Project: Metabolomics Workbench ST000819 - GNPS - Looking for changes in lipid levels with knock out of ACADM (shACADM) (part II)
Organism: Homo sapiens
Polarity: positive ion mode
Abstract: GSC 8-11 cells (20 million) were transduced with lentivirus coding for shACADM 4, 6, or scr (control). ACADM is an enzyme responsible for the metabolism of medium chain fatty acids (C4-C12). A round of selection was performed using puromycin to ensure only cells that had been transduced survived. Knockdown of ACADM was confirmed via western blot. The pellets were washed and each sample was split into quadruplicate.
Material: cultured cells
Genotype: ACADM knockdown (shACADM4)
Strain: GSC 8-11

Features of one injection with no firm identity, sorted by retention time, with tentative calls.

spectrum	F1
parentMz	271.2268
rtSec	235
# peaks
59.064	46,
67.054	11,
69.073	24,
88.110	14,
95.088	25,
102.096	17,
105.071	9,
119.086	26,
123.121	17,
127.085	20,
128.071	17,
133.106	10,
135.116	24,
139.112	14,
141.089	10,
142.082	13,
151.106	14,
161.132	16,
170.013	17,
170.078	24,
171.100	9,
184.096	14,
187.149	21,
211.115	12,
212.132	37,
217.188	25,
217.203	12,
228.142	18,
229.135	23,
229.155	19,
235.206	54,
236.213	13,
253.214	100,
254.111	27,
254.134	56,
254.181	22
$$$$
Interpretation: Mass differences fit 2 H2O to 235.206. Fragments with one fitting formula: 139.112 C9H15O+, 67.054 C5H7+. No formula scored well. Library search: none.

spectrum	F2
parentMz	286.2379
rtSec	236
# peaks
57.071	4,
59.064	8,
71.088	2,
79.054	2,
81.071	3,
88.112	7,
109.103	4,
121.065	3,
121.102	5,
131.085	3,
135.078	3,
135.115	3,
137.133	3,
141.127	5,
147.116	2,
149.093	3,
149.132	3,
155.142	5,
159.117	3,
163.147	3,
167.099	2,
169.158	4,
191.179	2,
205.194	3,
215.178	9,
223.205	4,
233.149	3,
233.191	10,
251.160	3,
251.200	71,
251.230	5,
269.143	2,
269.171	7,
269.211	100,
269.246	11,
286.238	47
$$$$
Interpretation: Best ion formula, uncertain: C16H32NO3+. (p = 0.80).
Peak assignments: 88.112: C5H14N+; 121.102: C9H13+; 141.127: C9H17O+; 155.142: C10H19O+; 215.178: C16H23+ loss of H9NO3; 223.205: C15H27O+ loss of CH5NO2; 251.200: C16H27O2+ loss of H2O + NH3; 269.211: C16H29O3+ loss of NH3; 286.238: C16H32NO3+ precursor

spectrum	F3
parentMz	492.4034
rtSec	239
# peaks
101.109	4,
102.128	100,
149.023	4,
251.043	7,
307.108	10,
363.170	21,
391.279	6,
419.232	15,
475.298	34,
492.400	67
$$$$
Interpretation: Best ion formula, uncertain: C30H54NO4+. This spectrum alone may not be enough to confirm it. (p = 0.75).
Peak assignments: 149.023: C8H5O3+; 492.400: C30H54NO4+ precursor

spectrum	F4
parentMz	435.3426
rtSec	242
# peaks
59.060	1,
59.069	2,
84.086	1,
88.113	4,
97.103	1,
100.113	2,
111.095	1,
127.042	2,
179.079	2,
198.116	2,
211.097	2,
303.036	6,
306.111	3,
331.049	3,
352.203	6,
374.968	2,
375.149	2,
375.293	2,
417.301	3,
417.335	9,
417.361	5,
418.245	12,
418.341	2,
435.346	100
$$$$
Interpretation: Mass differences fit H2O to 417.335. Fragments with one fitting formula: 100.113 C6H14N+, 88.113 C5H14N+, 59.060 C2H7N2+. No formula scored well. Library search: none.

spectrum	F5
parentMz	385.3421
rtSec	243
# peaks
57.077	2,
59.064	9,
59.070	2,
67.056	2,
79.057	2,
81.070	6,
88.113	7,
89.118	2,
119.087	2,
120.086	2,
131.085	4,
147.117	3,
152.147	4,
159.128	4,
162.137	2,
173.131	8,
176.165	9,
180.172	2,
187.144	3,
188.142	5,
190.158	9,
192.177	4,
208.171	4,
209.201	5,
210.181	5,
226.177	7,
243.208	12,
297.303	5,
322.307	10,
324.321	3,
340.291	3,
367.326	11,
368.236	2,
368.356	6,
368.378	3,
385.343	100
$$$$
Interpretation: Best ion formula, uncertain: C22H45N2O3+. This spectrum alone may not be enough to confirm it.

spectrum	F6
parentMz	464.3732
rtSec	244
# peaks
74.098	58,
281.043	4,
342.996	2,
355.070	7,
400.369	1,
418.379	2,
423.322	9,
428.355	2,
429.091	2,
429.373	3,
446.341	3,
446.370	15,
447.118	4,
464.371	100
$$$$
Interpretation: Best ion formula, uncertain: C28H50NO4+. A better scan would help confirm this.

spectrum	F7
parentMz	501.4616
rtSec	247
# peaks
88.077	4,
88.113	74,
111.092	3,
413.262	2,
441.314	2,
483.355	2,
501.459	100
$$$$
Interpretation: Fragments with one fitting formula: 88.113 C5H14N+. Ranked ion formulas (unconfirmed): C29H61N2O4+ (58% of fragment height). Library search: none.

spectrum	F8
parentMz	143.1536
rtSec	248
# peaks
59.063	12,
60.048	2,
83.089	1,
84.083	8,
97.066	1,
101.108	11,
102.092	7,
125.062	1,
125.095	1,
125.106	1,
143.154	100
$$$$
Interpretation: Best ion formula, uncertain: C8H19N2+. This spectrum alone may not be enough to confirm it.

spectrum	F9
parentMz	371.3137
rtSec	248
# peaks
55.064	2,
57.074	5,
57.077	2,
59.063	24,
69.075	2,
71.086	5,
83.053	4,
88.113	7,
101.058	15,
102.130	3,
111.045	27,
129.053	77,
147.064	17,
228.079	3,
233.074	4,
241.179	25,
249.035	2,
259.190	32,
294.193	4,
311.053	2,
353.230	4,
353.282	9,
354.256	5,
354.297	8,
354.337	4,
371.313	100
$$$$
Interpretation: Best ion formula, uncertain: C22H43O4+. This spectrum alone may not be enough to confirm it. (p = 0.75).
Peak assignments: 129.053: C6H9O3+; 147.064: C6H11O4+; 241.179: C14H25O3+; 259.190: C14H27O4+; 371.313: C22H43O4+ precursor
Candidates for C22H42O4 [M+H]+, with the chance of each: Di(2-ethylhexyl) adipate, CCCCC(CC)COC(=O)CCCCC(=O)OCC(CC)CCCC, p=39%; Dioctyl adipate, CCCCCCCCOC(=O)CCCCC(=O)OCCCCCCCC, p=7%; not listed, p=54%

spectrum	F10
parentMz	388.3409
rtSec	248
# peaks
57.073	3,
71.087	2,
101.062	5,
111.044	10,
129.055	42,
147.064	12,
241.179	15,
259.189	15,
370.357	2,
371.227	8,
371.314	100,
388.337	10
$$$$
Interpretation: [M+NH4]+ of C22H42O4, probably Di(2-ethylhexyl) adipate, CCCCC(CC)COC(=O)CCCCC(=O)OCC(CC)CCCC. (p = 0.85).
Peak assignments: 111.044: C6H7O2+; 129.055: C6H9O3+; 147.064: C6H11O4+; 259.189: C14H27O4+ (*OC(=O)CCCCC(=O)OCC(CC)CCCC); 371.314: C22H43O4+ loss of NH3; 388.337: C22H46NO4+ precursor
Candidates for C22H42O4 [M+NH4]+, with the chance of each: Di(2-ethylhexyl) adipate, CCCCC(CC)COC(=O)CCCCC(=O)OCC(CC)CCCC, p=85%; Dioctyl adipate, CCCCCCCCOC(=O)CCCCC(=O)OCCCCCCCC, p=7%; not listed, p=8%

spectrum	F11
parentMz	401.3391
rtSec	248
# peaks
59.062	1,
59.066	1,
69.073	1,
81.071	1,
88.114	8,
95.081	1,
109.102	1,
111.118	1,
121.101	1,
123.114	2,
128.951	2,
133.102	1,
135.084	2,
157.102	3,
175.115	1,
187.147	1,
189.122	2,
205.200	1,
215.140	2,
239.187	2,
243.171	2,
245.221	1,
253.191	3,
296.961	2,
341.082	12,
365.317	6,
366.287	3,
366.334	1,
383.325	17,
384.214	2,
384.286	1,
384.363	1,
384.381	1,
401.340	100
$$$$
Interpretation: Ion C27H45O2+, likely [M+H]+ of C27H44O2; structure open.

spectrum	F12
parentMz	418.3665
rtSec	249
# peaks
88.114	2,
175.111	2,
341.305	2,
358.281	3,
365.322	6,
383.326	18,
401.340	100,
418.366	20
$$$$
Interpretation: Best ion formula, uncertain: C27H48NO2+. This ion alone may not settle the call. (p = 0.88).
Peak assignments: 401.340: C27H45O2+ loss of NH3; 418.366: C27H48NO2+ precursor

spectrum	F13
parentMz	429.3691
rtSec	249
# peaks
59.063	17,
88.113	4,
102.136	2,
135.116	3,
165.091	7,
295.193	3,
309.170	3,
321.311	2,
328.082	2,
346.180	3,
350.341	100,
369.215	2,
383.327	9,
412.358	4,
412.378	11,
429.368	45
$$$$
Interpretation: Ranked ion formulas (unconfirmed): C24H49N2O4+ (38% of fragment height). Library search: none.

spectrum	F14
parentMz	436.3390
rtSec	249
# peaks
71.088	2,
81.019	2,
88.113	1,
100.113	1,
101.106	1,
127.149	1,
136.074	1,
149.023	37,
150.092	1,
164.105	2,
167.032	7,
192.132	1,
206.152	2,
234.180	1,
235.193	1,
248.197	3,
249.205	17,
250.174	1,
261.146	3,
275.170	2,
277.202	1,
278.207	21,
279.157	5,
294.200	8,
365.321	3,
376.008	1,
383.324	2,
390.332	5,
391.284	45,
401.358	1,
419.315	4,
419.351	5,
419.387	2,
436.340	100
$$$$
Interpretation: Ion C26H46NO4+, likely [M+NH4]+ of C26H42O4; structure open. A better scan would help confirm this. (p = 0.88).
Peak assignments: 81.019: CH5O4+; 149.023: C8H5O3+; 249.205: C13H29O4+; 391.284: C24H39O4+ loss of C2H7N; 419.315: C26H43O4+ loss of NH3; 436.340: C26H46NO4+ precursor

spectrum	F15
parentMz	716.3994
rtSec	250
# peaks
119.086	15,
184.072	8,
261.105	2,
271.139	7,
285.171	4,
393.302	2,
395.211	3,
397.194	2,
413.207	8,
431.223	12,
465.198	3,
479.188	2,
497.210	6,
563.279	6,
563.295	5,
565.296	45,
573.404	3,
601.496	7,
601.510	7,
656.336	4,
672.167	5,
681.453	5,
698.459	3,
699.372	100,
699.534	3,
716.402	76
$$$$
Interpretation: Mass differences fit NH3 to 699.372. Fragments with one fitting formula: 119.086 C9H11+. Ranked ion formulas (unconfirmed): C43H53F3N3O3+ (79% of fragment height). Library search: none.

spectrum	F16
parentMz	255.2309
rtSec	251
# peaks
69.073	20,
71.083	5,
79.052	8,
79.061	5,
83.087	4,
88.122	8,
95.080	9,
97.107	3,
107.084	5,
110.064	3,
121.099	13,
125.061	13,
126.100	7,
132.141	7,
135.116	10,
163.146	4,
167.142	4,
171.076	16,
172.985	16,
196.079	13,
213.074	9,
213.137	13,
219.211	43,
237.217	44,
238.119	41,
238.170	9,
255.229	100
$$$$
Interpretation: Mass differences fit 2 H2O to 219.211. No formula scored well. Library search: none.
